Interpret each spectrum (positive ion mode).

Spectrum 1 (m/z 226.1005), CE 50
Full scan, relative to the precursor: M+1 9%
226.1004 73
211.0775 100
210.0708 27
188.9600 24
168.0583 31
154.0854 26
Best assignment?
C10H16N3OS+; most likely C10H15N3OS as [M+H]+. No structure assigned. This scan alone may not settle the call. Estimated probability 0.91. RT = 2.9 min.
Peaks:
- m/z 226.1004 C10H16N3OS+ precursor
- m/z 211.0775 C9H13N3OS+•
- m/z 168.0583 C7H10N3S+ (loss of C3H6O)

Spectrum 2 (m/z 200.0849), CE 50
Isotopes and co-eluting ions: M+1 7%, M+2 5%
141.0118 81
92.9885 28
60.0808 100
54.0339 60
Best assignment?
Ion formula probably C8H14N3OS+. Estimated probability 0.89. RT = 2.9 min.
Peaks:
- m/z 141.0118 C5H5N2OS+ (loss of C3H9N)
- m/z 60.0808 C3H10N+
- m/z 54.0339 C3H4N+

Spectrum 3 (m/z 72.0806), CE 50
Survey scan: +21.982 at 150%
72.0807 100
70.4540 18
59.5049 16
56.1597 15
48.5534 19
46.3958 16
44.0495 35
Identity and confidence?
Composition C4H10N+; not identified further. This scan alone may not settle the call. RT = 2.9 min

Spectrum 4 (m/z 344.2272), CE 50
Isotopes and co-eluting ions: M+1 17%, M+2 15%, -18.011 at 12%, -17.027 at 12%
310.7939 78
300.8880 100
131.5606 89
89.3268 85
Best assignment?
Ion formula probably C14H34NO8+. This scan alone may not settle the call. Some main peaks are unassigned, so the spectrum may be mixed. RT = 2.9 min

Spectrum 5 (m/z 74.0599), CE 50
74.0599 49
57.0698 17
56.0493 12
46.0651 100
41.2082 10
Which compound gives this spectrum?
C3H8NO+; most likely C3H7NO as [M+H]+. No structure assigned. Estimated probability 0.98. The spectrum may be mixed. RT = 2.9 min.
Chance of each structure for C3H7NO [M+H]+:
- Dimethylformamide, CN(C)C=O: 49%
- N-Methylacetamide, CNC(C)=O: 11%
- not listed: 40%
Peaks:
- m/z 74.0599 C3H8NO+ precursor
- m/z 56.0493 C3H6N+ (loss of H2O)
- m/z 46.0651 C2H8N+ (loss of CO)

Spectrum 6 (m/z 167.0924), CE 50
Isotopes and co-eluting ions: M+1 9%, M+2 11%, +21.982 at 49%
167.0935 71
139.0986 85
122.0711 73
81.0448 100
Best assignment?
[M+H]+ of C7H10N4O; best candidate, uncertain: 4-amino-5-formamidomethyl-2-methylpyrimidine, Cc1ncc(CNC=O)c(N)n1. Estimated probability 0.65. RT = 2.9 min.
Chance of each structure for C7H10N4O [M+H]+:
- 4-amino-5-formamidomethyl-2-methylpyrimidine, Cc1ncc(CNC=O)c(N)n1: 65%
- not listed: 35%
Peaks:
- m/z 167.0935 C7H11N4O+ precursor
- m/z 139.0986 C6H11N4+ (loss of CO)
- m/z 122.0711 C6H8N3+ (loss of CH3NO)
- m/z 81.0448 C4H5N2+ (loss of C3H6N2O)

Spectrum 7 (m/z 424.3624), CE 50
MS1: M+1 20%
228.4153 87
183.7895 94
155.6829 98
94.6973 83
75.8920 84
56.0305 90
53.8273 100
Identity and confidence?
Ion formula probably C22H50NO6+. This scan alone may not settle the call. Some main peaks are unassigned, so the spectrum may be mixed. RT = 2.9 min

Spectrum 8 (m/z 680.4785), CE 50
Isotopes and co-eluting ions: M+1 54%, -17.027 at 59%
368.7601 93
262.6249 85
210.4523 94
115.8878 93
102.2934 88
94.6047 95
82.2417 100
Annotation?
Ion formula probably C42H67NO4P+. This ion alone may not settle the call. Some main peaks are unassigned, so the spectrum may be mixed. RT = 2.9 min

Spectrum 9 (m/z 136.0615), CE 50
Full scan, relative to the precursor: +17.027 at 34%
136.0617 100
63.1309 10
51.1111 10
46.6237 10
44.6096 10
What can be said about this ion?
Composition C5H6N5+; not identified further. This scan alone may not settle the call. RT = 2.9 min

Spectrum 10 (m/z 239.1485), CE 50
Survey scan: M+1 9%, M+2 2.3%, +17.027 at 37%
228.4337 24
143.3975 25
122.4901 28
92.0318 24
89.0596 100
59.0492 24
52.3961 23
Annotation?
Composition C10H23O6+; not identified further. Estimated probability 0.97. RT = 2.9 min.
Chance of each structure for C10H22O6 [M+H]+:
- pentaethylene glycol, OCCOCCOCCOCCOCCO: 42%
- not listed: 58%
Peaks:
- m/z 89.0596 C4H9O2+
- m/z 59.0492 C3H7O+

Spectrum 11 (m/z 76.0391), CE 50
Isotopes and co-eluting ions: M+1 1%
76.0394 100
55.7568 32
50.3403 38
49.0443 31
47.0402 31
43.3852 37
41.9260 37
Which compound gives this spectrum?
Ion formula probably C2H6NO2+. Some main peaks are unassigned, so the spectrum may be mixed. RT = 2.9 min

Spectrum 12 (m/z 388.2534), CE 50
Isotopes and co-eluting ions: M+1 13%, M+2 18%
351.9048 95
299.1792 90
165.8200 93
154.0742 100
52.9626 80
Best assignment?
Ion formula probably C16H38NO9+. This scan alone may not settle the call. Some main peaks are unassigned, so the spectrum may be mixed. RT = 2.9 min

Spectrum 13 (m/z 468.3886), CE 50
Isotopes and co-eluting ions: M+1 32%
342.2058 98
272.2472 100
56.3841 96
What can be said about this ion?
Ion formula probably C24H54NO7+. This scan alone may not settle the call. Some main peaks are unassigned, so the spectrum may be mixed. RT = 2.9 min

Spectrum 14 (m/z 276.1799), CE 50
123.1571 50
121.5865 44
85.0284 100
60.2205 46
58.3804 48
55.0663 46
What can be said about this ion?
Composition C13H26NO5+; not identified further. This scan alone may not settle the call. Some main peaks are unassigned, so the spectrum may be mixed. The spectrum may be mixed. RT = 2.9 min

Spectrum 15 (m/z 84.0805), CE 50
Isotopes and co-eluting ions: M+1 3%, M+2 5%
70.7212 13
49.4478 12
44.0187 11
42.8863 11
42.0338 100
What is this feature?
Composition C5H10N+; not identified further. Possibly formed in the source. Estimated probability 0.99. RT = 3.0 min.
Peaks:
- m/z 42.0338 C2H4N+ (loss of C3H6)

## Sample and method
Acquired on: Thermo Orbitrap Exploris 240
Run type: pooled QC
Sample: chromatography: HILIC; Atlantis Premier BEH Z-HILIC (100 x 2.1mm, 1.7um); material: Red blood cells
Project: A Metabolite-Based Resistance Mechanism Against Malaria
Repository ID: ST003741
